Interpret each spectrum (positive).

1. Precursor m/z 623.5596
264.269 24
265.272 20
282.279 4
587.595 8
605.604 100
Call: Tentative composition C39H75O5+. Some main peaks are unassigned, so the spectrum may be mixed. It comes off at 8.4 min.

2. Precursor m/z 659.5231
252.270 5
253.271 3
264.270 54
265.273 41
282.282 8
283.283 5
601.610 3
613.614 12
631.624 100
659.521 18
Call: Tentative composition C39H72NaO6+. A better scan would help confirm this. Some main peaks are unassigned, so the spectrum may be mixed. It comes off at 8.4 min.

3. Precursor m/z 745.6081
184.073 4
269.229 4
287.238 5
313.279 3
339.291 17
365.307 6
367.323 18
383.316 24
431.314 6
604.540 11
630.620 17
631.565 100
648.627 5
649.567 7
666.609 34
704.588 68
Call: Formula candidates: C45H81N2O6+ (score 0.08, explains 89%). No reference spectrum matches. It comes off at 8.5 min.

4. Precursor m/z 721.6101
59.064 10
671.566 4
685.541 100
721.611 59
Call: The ion is C43H81N2O6+. This ion alone may not settle the call. Some main peaks are unassigned, so the spectrum may be mixed. It comes off at 8.5 min.

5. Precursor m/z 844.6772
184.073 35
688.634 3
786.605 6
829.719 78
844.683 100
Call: The ion is C48H95NO8P+. It comes off at 8.5 min.

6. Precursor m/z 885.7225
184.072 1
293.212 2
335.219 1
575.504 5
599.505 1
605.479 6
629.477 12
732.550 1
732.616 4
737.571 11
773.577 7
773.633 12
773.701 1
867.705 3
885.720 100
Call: Tentative composition C55H97O8+. This ion alone may not settle the call. It comes off at 8.7 min.
Fragment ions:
  m/z 885.720 C55H97O8+ (precursor)
  m/z 867.705 C55H95O7+ (loss of H2O)
  m/z 773.701 C50H93O5+
  m/z 773.633 C48H85O7+
  m/z 629.477 C39H65O6+
  m/z 605.479 C37H65O6+
  m/z 599.505 C39H67O4+
  m/z 575.504 C37H67O4+
  m/z 293.212 C18H29O3+

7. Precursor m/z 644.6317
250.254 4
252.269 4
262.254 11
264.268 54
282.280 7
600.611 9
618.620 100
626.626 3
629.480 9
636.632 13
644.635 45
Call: Tentative composition C43H82NO2+. It comes off at 8.7 min.
Fragment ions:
  m/z 644.635 C43H82NO2+ (precursor)
  m/z 618.620 C41H80NO2+ (loss of C2H2)
  m/z 600.611 C41H78NO+ (loss of C2H4O)
  m/z 282.280 C18H36NO+
  m/z 264.268 C18H34N+
  m/z 262.254 C18H32N+
  m/z 252.269 C17H34N+

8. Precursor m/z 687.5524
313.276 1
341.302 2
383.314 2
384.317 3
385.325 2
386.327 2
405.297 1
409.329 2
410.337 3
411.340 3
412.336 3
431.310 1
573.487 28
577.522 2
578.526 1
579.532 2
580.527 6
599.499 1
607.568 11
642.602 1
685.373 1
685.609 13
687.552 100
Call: C41H76NaO6+; most likely C41H76O6 as [M+Na]+. No structure assigned. Likely class: Glycerolipids. A better scan would help confirm this. It comes off at 8.8 min.
Fragment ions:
  m/z 687.552 C41H76NaO6+ (precursor)
  m/z 599.499 C37H68NaO4+ (loss of C4H8O2)
  m/z 579.532 C35H72NaO4+
  m/z 577.522 C37H69O4+
  m/z 409.329 C23H46NaO4+

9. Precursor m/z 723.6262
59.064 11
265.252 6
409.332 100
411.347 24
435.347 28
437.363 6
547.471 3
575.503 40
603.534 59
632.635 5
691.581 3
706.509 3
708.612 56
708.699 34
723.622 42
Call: Tentative composition C43H83N2O6+. This ion alone may not settle the call. It comes off at 8.8 min.
Fragment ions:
  m/z 723.622 C43H83N2O6+ (precursor)
  m/z 632.635 C42H82NO2+ (loss of CHNO4)
  m/z 437.363 C27H49O4+
  m/z 435.347 C27H47O4+
  m/z 411.347 C25H47O4+
  m/z 409.332 C25H45O4+
  m/z 265.252 C18H33O+

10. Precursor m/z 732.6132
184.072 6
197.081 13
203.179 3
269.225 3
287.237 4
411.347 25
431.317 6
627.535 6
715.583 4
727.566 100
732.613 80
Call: Tentative composition C45H82NO6+. A better scan would help confirm this. It comes off at 8.8 min.

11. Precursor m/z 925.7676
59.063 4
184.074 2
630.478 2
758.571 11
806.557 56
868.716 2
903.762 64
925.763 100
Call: Tentative composition C57H101N2O7+. This ion alone may not settle the call. Some main peaks are unassigned, so the spectrum may be mixed. It comes off at 8.9 min.

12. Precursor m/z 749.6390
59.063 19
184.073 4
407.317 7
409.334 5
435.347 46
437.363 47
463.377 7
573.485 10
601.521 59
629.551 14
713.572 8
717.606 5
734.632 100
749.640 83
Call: Formula candidates: C45H85N2O6+ (score 0.09, explains 84%). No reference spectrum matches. It comes off at 8.9 min.

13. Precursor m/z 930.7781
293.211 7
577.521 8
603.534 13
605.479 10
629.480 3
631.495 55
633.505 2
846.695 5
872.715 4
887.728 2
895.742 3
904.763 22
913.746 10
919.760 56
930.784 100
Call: No confident formula. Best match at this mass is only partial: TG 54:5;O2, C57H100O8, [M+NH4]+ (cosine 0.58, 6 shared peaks). It comes off at 8.9 min.

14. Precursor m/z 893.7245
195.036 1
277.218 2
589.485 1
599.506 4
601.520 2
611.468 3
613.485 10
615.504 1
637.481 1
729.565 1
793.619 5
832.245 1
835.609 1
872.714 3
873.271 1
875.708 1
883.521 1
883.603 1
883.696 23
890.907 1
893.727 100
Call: Tentative composition C55H98NaO7+. This ion alone may not settle the call. It comes off at 9.0 min.

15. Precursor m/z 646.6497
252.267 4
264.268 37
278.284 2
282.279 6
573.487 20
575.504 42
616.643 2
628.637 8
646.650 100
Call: Tentative composition C43H84NO2+. A better scan would help confirm this. It comes off at 9.0 min.

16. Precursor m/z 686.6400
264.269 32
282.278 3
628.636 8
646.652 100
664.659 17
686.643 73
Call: A weak lead: Cer 43:1;O2, C43H85NO3, [M+Na]+. This ion alone may not settle the call. It comes off at 9.0 min.
Fragment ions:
  m/z 686.643 C43H85NNaO3+ (precursor)
  m/z 628.636 C41H83NNaO+ (loss of C2H2O2)
  m/z 264.269 C18H34N+

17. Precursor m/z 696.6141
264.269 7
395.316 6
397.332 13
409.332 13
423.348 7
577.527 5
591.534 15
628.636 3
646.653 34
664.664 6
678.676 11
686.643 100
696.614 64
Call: The ion is C42H82NO6+. A better scan would help confirm this. Some main peaks are unassigned, so the spectrum may be mixed. It comes off at 9.1 min.

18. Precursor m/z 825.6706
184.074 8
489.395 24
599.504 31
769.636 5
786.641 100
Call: Tentative composition C51H89N2O6+. This ion alone may not settle the call. It comes off at 9.1 min.

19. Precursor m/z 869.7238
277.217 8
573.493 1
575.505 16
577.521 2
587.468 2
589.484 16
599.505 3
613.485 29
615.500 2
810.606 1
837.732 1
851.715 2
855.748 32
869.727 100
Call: The ion is C55H97O7+. Likely class: Glycerolipids. It comes off at 9.2 min.
Fragment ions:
  m/z 869.727 C55H97O7+ (precursor)
  m/z 851.715 C55H95O6+ (loss of H2O)
  m/z 615.500 C39H67O5+
  m/z 613.485 C39H65O5+
  m/z 599.505 C39H67O4+
  m/z 589.484 C37H65O5+
  m/z 587.468 C37H63O5+
  m/z 577.521 C37H69O4+
  m/z 575.505 C37H67O4+
  m/z 277.217 C18H29O2+

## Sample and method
Source: Rattus norvegicus
Preparation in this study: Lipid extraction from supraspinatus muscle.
Material: supraspinatus muscle
Setting: right shoulder
Health: rotator cuff tear
Time: 30 days after surgery
Study: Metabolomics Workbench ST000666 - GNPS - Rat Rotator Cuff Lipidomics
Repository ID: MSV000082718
